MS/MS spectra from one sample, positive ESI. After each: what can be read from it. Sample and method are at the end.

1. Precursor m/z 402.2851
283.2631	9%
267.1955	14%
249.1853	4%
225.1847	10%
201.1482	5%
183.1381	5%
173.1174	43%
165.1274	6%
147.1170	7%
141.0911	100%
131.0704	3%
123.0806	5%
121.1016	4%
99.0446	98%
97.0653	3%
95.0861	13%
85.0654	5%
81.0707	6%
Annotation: Best ion formula, uncertain: C21H40NO6+. (p = 0.86). tR 611 s.
Assigned peaks: m/z 81.0707 C6H9+ | m/z 85.0654 C5H9O+ | m/z 95.0861 C7H11+ | m/z 99.0446 C5H7O2+ | m/z 123.0806 C8H11O+ | m/z 141.0911 C8H13O2+ | m/z 147.1170 C11H15+ | m/z 165.1274 C11H17O+ | m/z 173.1174 C9H17O3+ | m/z 183.1381 C11H19O2+ | m/z 201.1482 C11H21O3+ | m/z 225.1847 C14H25O2+ loss of C7H15NO4 | m/z 267.1955 C16H27O3+ loss of C5H13NO3 | m/z 283.2631 C18H35O2+ loss of C3H5NO4

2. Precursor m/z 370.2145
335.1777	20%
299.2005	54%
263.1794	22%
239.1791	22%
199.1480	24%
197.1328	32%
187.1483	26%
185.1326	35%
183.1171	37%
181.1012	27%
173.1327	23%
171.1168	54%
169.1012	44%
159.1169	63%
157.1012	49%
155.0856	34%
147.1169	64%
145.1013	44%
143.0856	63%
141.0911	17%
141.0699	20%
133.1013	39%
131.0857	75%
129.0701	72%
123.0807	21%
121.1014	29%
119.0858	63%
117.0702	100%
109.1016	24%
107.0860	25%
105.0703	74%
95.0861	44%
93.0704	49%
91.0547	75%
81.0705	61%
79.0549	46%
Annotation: Mass differences fit H2O + NH3 to 335.1777. Low-mass fragments fit 173.1327 C13H17+, 171.1168 C13H15+, 169.1012 C13H13+, 159.1169 C12H15+, 157.1012 C12H13+, 155.0856 C12H11+, 147.1169 C11H15+, 145.1013 C11H13+, 143.0856 C11H11+, 141.0911 C8H13O2+, 141.0699 C11H9+, 133.1013 C10H13+, 131.0857 C10H11+, 129.0701 C10H9+, 123.0807 C8H11O+, 121.1014 C9H13+, 119.0858 C9H11+, 117.0702 C9H9+, 109.1016 C8H13+, 107.0860 C8H11+, 105.0703 C8H9+, 95.0861 C7H11+, 93.0704 C7H9+, 91.0547 C7H7+, 81.0705 C6H9+, 79.0549 C6H7+. Candidate ion formulas, none certain: C19H33NO4P+ (95% of fragment height). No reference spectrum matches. tR 614 s.

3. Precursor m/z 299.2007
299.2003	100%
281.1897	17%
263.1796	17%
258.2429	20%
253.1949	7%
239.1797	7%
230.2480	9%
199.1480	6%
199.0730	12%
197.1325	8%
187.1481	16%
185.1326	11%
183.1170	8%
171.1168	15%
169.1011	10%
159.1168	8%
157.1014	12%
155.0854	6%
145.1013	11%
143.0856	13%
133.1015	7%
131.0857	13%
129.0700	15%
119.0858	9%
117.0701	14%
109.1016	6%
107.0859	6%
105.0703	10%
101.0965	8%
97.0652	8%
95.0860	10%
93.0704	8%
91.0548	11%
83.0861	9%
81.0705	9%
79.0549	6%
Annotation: The ion is C20H27O2+. (p = 1.00). tR 625 s.
Assigned peaks: m/z 79.0549 C6H7+ | m/z 81.0705 C6H9+ | m/z 83.0861 C6H11+ | m/z 91.0548 C7H7+ | m/z 93.0704 C7H9+ | m/z 95.0860 C7H11+ | m/z 97.0652 C6H9O+ | m/z 101.0965 C6H13O+ loss of C14H14O | m/z 105.0703 C8H9+ loss of C12H18O2 | m/z 107.0859 C8H11+ loss of C12H16O2 | m/z 109.1016 C8H13+ loss of C12H14O2 | m/z 117.0701 C9H9+ loss of C11H18O2 | m/z 119.0858 C9H11+ loss of C11H16O2 | m/z 129.0700 C10H9+ loss of C10H18O2 | m/z 131.0857 C10H11+ loss of C10H16O2 | m/z 133.1015 C10H13+ loss of C10H14O2 | m/z 143.0856 C11H11+ loss of C9H16O2 | m/z 145.1013 C11H13+ loss of C9H14O2 | m/z 155.0854 C12H11+ loss of C8H16O2 | m/z 157.1014 C12H13+ loss of C8H14O2 | m/z 159.1168 C12H15+ loss of C8H12O2 | m/z 169.1011 C13H13+ loss of C7H14O2 | m/z 171.1168 C13H15+ loss of C7H12O2 | m/z 183.1170 C14H15+ loss of C6H12O2 | m/z 185.1326 C14H17+ loss of C6H10O2 | m/z 187.1481 C14H19+ loss of C6H8O2 | m/z 197.1325 C15H17+ loss of C5H10O2 | m/z 199.1480 C15H19+ loss of C5H8O2 | m/z 239.1797 C18H23+ loss of C2H4O2 | m/z 253.1949 C19H25+ loss of CH2O2 | m/z 263.1796 C20H23+ loss of 2 H2O | m/z 299.2003 C20H27O2+ (precursor)

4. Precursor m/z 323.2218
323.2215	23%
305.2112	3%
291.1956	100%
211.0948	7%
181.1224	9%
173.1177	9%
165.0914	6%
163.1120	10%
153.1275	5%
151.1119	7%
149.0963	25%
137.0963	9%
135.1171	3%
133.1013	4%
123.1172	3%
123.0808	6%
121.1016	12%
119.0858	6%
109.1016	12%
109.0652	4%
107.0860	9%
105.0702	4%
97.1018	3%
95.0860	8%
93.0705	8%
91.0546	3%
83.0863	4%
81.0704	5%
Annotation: Tentatively the lipid FA 18:4;O2 methyl ester (C19H30O4, [M+H]+). (p = 0.55). tR 612 s.
Assigned peaks: m/z 81.0704 C6H9+ | m/z 83.0863 C6H11+ | m/z 93.0705 C7H9+ | m/z 95.0860 C7H11+ | m/z 107.0860 C8H11+ | m/z 109.0652 C7H9O+ | m/z 109.1016 C8H13+ | m/z 119.0858 C9H11+ | m/z 121.1016 C9H13+ | m/z 123.0808 C8H11O+ | m/z 133.1013 C10H13+ loss of C9H18O4 | m/z 137.0963 C9H13O+ loss of C10H18O3 | m/z 149.0963 C10H13O+ loss of C9H18O3 | m/z 151.1119 C10H15O+ loss of C9H16O3 | m/z 153.1275 C10H17O+ loss of C9H14O3 | m/z 163.1120 C11H15O+ loss of C8H16O3 | m/z 165.0914 C10H13O2+ loss of C9H18O2 | m/z 173.1177 C9H17O3+ loss of C10H14O | m/z 181.1224 C11H17O2+ loss of C8H14O2 | m/z 291.1956 C18H27O3+ loss of CH4O | m/z 323.2215 C19H31O4+ (precursor)

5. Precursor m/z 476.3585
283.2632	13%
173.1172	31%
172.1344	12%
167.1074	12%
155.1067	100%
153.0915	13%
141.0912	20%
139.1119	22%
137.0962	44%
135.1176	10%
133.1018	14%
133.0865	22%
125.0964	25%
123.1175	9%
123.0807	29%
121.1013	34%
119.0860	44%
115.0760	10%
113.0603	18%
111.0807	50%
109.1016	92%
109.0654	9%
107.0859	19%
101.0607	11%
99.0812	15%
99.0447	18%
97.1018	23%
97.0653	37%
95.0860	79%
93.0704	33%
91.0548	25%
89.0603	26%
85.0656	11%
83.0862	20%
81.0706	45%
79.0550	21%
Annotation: Best ion formula, uncertain: C25H50NO7+. (p = 0.58). tR 624 s.
Assigned peaks: m/z 79.0550 C6H7+ | m/z 81.0706 C6H9+ | m/z 83.0862 C6H11+ | m/z 85.0656 C5H9O+ | m/z 91.0548 C7H7+ | m/z 93.0704 C7H9+ | m/z 95.0860 C7H11+ | m/z 97.0653 C6H9O+ | m/z 97.1018 C7H13+ | m/z 99.0447 C5H7O2+ | m/z 99.0812 C6H11O+ | m/z 101.0607 C5H9O2+ | m/z 107.0859 C8H11+ | m/z 109.0654 C7H9O+ | m/z 109.1016 C8H13+ | m/z 111.0807 C7H11O+ | m/z 113.0603 C6H9O2+ | m/z 115.0760 C6H11O2+ | m/z 119.0860 C9H11+ | m/z 121.1013 C9H13+ | m/z 123.0807 C8H11O+ | m/z 123.1175 C9H15+ | m/z 125.0964 C8H13O+ | m/z 133.1018 C10H13+ | m/z 135.1176 C10H15+ | m/z 137.0962 C9H13O+ | m/z 139.1119 C9H15O+ | m/z 141.0912 C8H13O2+ | m/z 153.0915 C9H13O2+ | m/z 155.1067 C9H15O2+ | m/z 167.1074 C10H15O2+ | m/z 172.1344 C9H18NO2+ | m/z 173.1172 C9H17O3+ | m/z 283.2632 C18H35O2+ loss of C7H15NO5

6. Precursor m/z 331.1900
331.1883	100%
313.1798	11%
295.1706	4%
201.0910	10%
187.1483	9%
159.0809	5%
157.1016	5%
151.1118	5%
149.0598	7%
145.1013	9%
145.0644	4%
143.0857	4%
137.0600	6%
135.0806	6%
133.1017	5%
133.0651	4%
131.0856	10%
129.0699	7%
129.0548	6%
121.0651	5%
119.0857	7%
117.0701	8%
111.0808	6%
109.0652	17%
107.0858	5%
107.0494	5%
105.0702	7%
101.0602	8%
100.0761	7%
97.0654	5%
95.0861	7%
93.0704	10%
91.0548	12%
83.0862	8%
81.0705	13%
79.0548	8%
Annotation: Mass differences fit H2O to 313.1798, 2 H2O to 295.1706. Low-mass fragments fit 157.1016 C12H13+, 151.1118 C10H15O+, 145.1013 C11H13+, 143.0857 C11H11+, 135.0806 C9H11O+, 133.1017 C10H13+, 131.0856 C10H11+, 129.0699 C10H9+, 129.0548 C6H9O3+, 121.0651 C8H9O+, 119.0857 C9H11+, 117.0701 C9H9+, 111.0808 C7H11O+, 109.0652 C7H9O+, 107.0858 C8H11+, 107.0494 C7H7O+, 105.0702 C8H9+, 101.0602 C5H9O2+, 100.0761 C5H10NO+, 97.0654 C6H9O+, 95.0861 C7H11+, 93.0704 C7H9+, 91.0548 C7H7+, 83.0862 C6H11+, 81.0705 C6H9+, 79.0548 C6H7+. No confident formula. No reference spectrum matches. tR 610 s.

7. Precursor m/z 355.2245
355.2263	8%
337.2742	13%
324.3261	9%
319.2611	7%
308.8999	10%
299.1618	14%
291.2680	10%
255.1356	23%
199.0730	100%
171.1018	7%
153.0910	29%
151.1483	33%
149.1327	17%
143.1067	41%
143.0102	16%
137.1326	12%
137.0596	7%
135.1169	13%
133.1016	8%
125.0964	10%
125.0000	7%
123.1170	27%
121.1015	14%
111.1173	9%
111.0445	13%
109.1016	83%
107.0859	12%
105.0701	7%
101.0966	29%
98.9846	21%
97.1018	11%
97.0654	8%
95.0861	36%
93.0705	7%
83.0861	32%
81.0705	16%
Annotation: Likely formula C16H35O6P ([M+H]+, ion C16H36O6P+). (p = 0.77). tR 623 s.
Assigned peaks: m/z 81.0705 C6H9+ | m/z 83.0861 C6H11+ | m/z 93.0705 C7H9+ | m/z 95.0861 C7H11+ | m/z 97.0654 C6H9O+ | m/z 97.1018 C7H13+ | m/z 98.9846 H4O4P+ | m/z 101.0966 C6H13O+ | m/z 105.0701 C8H9+ | m/z 107.0859 C8H11+ | m/z 109.1016 C8H13+ | m/z 111.0445 C6H7O2+ | m/z 111.1173 C8H15+ | m/z 121.1015 C9H13+ | m/z 123.1170 C9H15+ | m/z 125.0000 C2H6O4P+ | m/z 125.0964 C8H13O+ | m/z 133.1016 C10H13+ | m/z 135.1169 C10H15+ | m/z 137.0596 C8H9O2+ | m/z 137.1326 C10H17+ | m/z 143.0102 C2H8O5P+ | m/z 143.1067 C8H15O2+ | m/z 149.1327 C11H17+ | m/z 151.1483 C11H19+ | m/z 153.0910 C9H13O2+ | m/z 171.1018 C9H15O3+ loss of C7H21O3P | m/z 199.0730 C6H16O5P+ loss of C10H20O | m/z 255.1356 C10H24O5P+ loss of C6H12O | m/z 299.1618 C12H28O6P+ loss of C4H8 | m/z 355.2263 C16H36O6P+ (precursor)
Possible structures for C16H35O6P [M+H]+ (probability): CCCCOCCOP(=O)(OCCCC)OCCOCCCC (in silico), p=0.21 | none of these, p=0.79

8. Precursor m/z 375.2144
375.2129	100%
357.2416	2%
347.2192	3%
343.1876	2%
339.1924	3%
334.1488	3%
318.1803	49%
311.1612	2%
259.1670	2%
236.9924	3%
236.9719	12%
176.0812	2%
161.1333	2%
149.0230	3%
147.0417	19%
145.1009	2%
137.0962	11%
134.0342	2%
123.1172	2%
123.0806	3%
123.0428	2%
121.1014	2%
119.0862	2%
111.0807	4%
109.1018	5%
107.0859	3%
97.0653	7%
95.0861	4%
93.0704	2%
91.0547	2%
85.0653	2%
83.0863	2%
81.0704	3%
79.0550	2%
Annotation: Low-mass fragments fit 137.0962 C9H13O+, 123.0806 C8H11O+, 111.0807 C7H11O+, 109.1018 C8H13+, 107.0859 C8H11+, 97.0653 C6H9O+, 95.0861 C7H11+, 81.0704 C6H9+. Candidate ion formulas, none certain: C20H32NaO5+ (75% of fragment height). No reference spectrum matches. tR 622 s.

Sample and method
Organism: Pseudo-nitzschia antarctica
MS platform: Q Exactive
Sample: method: Q Exactive, positive mode, top5 DDA; material: cell extract; extract: 20% methanol
Dataset: Pseudonitzschia Cell Extracts 191228
